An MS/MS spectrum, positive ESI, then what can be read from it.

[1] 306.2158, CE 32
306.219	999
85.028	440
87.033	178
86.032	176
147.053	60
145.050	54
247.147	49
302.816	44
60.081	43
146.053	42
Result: Fragments with one fitting formula: 85.028 C4H5O2+, 60.081 C3H10N+. Often a marker: 85.028 (the acylcarnitine marker); isomers are possible. Formula: undetermined. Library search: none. The spectrum may be mixed. Observed at 7.3 min.

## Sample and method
MS platform: Thermo Q Exactive HF-X Orbitrap
Study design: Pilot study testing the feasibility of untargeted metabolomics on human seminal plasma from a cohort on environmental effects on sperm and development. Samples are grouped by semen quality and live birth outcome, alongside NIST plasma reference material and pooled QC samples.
Run type: pooled QC
This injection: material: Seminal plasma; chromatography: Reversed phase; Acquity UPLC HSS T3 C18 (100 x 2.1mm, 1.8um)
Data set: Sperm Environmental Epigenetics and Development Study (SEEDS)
